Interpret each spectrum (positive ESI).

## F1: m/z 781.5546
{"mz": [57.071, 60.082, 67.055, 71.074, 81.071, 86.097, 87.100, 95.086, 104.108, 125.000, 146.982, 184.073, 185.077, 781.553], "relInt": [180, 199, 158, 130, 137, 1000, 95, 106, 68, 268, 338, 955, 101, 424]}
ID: Unknown. Observed at 11.4 min.

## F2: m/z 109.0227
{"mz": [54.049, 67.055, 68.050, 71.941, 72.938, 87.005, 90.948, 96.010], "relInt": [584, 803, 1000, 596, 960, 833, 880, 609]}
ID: Reads as inorganic or metal-containing ion. This scan alone may not settle the call. Confidence 0.78. Observed at 11.8 min.

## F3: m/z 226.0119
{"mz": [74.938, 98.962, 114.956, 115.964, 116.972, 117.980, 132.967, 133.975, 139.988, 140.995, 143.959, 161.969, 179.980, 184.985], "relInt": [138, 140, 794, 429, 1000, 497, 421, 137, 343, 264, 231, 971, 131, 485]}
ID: Reads as inorganic or metal-containing ion. Confidence 0.80. Observed at 11.8 min.

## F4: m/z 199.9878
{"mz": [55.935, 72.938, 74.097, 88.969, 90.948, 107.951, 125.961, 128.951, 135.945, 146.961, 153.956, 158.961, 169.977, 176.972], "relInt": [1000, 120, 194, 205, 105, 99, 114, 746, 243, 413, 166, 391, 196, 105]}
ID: Reads as inorganic or metal-containing ion. Confidence 0.80. Observed at 11.6 min.

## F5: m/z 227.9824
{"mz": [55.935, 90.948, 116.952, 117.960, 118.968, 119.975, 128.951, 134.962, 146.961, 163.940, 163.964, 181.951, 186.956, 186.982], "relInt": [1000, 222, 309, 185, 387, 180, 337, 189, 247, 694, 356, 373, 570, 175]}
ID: Reads as inorganic or metal-containing ion. Confidence 0.80. Observed at 11.9 min.

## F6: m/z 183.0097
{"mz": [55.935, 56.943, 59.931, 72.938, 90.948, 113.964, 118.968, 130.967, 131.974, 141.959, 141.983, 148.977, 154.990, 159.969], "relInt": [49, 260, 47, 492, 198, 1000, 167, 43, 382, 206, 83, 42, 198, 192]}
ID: Reads as inorganic or metal-containing ion. Confidence 0.80. Observed at 11.9 min.

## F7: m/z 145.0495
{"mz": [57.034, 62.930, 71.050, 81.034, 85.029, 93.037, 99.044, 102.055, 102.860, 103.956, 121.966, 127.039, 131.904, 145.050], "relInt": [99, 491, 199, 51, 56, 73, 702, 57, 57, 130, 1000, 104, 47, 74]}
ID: Ion formula C6H9O4+; adduct and structure open. Much of the strong signal is not assigned to this ion. Observed at 11.5 min.

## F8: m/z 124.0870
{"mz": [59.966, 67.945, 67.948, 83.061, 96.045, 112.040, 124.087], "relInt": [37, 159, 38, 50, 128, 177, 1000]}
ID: Tentative composition C6H10N3+. This scan alone may not settle the call. Observed at 11.2 min.

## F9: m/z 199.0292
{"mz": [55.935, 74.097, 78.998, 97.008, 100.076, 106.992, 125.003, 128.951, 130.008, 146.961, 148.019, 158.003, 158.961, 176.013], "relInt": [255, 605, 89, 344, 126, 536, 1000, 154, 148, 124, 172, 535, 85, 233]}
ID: Not annotated. Observed at 11.8 min.

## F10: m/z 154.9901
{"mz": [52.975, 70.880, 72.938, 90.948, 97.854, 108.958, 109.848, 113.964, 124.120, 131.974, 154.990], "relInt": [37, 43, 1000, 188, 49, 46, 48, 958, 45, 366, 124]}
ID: Reads as inorganic or metal-containing ion. Confidence 0.80. Observed at 11.9 min.

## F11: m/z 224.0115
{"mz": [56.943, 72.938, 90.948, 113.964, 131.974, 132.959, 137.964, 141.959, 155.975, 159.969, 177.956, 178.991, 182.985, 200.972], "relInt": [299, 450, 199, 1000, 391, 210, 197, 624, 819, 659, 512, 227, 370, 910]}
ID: Reads as inorganic or metal-containing ion. Confidence 0.80. Observed at 11.8 min.

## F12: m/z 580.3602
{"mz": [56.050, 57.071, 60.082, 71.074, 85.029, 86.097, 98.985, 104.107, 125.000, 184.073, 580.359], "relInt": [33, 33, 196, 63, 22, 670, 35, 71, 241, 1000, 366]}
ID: C28H55NO9P+; most likely C28H54NO9P as [M+H]+. No structure assigned. Confidence 0.78. Observed at 11.6 min.
Fragment ions: 60.082: C3H10N+ | 86.097: C5H12N+ | 104.107: C5H14NO+ | 125.000: C2H6O4P+ | 184.073: C5H15NO4P+ | 580.359: C28H55NO9P+ (precursor)

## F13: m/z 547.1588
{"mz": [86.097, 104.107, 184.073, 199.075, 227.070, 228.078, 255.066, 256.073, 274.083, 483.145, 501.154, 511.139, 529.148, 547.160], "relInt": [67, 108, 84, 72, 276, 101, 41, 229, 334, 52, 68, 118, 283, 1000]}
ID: Possibly a dimer of the ion at 274.083. Precursor loses 2 H2O to 511.139, CH2O2 to 501.154, CH2O2 + H2O to 483.145. Candidate ion formulas, none certain: C29H24N4NaO6+ (score 0.17, explains 97%). Observed at 11.3 min.

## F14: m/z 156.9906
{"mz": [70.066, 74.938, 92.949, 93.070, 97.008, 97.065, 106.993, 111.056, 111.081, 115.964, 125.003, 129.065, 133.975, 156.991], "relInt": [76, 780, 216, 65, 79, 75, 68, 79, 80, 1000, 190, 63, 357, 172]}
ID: Reads as inorganic or metal-containing ion. Confidence 0.80. Observed at 11.6 min.

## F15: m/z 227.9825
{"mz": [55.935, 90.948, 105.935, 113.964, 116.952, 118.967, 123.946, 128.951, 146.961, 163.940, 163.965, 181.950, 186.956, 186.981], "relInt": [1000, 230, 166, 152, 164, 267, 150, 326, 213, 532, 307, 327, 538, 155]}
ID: Reads as inorganic or metal-containing ion. Confidence 0.80. Observed at 11.2 min.

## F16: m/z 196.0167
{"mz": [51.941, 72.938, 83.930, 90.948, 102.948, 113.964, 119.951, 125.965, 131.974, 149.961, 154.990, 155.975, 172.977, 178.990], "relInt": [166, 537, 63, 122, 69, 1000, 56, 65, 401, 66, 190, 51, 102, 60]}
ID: Reads as inorganic or metal-containing ion. Confidence 0.80. Observed at 11.7 min.

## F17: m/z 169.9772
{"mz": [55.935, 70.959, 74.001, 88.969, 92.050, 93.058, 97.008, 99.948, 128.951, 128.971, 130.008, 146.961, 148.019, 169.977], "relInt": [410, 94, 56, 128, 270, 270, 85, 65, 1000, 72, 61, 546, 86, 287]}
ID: Reads as inorganic or metal-containing ion. Confidence 0.80. Observed at 11.7 min.

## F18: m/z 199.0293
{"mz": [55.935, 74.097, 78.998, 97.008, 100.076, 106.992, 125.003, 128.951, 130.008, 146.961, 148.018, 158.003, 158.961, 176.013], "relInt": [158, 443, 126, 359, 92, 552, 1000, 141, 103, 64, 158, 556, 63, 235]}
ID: No annotation. Observed at 11.4 min.

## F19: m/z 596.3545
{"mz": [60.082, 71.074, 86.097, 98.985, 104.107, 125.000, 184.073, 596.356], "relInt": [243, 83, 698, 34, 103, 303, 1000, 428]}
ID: Probably PC 20:1;O2, C28H54NO10P, as [M+H]+. Confidence 0.78. Observed at 11.2 min.
Fragment ions: 60.082: C3H10N+ | 86.097: C5H12N+ | 104.107: C5H14NO+ | 125.000: C2H6O4P+ | 184.073: C5H15NO4P+ | 596.356: C28H55NO10P+ (precursor)

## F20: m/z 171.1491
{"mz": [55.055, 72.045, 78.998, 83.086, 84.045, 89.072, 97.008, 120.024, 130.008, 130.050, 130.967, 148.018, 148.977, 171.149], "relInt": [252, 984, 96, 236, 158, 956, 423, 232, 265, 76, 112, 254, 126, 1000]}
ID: C9H19N2O+; most likely C9H18N2O as [M+H]+. No structure assigned. Confidence 0.79. Observed at 11.6 min.
Ranked candidates for C9H18N2O [M+H]+: 43% 3-Cyclohexyl-1,1-dimethylurea, CN(C)C(=O)NC1CCCCC1 | 57% not listed
Fragment ions: 55.055: C4H7+ | 72.045: C3H6NO+ loss of C6H13N | 83.086: C6H11+ loss of C3H8N2O | 84.045: C4H6NO+ loss of C5H13N | 89.072: C3H9N2O+ loss of C6H10 | 171.149: C9H19N2O+ (precursor)

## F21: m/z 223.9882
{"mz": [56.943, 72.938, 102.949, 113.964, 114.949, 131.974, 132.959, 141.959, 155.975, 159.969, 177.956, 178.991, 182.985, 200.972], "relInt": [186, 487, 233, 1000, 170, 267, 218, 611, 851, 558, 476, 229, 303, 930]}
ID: Reads as inorganic or metal-containing ion. Confidence 0.80. Observed at 11.5 min.

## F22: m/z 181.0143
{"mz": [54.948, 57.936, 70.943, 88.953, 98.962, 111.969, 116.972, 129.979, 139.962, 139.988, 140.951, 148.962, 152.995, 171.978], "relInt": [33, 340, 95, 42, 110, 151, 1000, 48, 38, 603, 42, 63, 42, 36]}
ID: Reads as inorganic or metal-containing ion. Confidence 0.80. Observed at 11.8 min.

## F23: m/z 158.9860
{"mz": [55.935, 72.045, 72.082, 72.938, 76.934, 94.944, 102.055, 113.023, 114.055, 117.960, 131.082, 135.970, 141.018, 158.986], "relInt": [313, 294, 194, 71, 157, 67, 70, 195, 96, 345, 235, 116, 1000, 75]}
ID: Unassigned. Observed at 11.7 min.

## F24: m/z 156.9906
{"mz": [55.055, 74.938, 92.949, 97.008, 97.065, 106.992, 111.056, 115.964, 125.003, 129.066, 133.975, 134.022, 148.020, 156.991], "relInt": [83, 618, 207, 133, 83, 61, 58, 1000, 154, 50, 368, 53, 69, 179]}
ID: Reads as inorganic or metal-containing ion. Confidence 0.80. Observed at 11.2 min.

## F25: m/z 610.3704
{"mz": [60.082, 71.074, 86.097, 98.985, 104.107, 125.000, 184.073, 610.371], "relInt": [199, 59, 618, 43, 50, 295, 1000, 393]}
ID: Tentatively the lipid PC 21:1;O2 (C29H56NO10P, [M+H]+). Confidence 0.97. Observed at 11.3 min.
Fragment ions: 60.082: C3H10N+ | 86.097: C5H12N+ | 98.985: H4O4P+ | 104.107: C5H14NO+ | 125.000: C2H6O4P+ | 184.073: C5H15NO4P+ | 610.371: C29H57NO10P+ (precursor)

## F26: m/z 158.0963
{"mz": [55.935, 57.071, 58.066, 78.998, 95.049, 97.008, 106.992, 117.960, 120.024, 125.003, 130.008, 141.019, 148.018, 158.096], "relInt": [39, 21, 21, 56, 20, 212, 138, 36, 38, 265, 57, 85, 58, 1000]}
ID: No confident match or formula. Observed at 11.7 min.

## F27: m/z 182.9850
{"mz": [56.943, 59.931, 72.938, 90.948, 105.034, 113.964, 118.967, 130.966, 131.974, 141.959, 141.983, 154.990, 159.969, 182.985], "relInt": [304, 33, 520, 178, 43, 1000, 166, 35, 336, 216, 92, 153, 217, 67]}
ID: Reads as inorganic or metal-containing ion. Confidence 0.80. Observed at 11.8 min.

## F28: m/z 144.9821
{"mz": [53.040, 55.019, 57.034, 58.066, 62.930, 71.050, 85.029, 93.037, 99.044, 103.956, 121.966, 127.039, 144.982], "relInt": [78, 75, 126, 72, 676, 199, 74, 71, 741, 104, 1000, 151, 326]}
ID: Reads as inorganic or metal-containing ion. This scan alone may not settle the call. Confidence 0.78. Observed at 11.5 min.

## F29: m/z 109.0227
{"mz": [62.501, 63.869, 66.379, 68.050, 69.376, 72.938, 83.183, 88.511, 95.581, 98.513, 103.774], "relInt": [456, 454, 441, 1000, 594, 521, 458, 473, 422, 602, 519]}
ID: Reads as inorganic or metal-containing ion. This scan alone may not settle the call. Confidence 0.78. Observed at 11.9 min.

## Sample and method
Organism: Mus musculus domesticus
MS platform: Q Exactive
Study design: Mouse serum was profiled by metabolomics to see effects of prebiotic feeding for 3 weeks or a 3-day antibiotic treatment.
Sample metadata: material: serum
Study: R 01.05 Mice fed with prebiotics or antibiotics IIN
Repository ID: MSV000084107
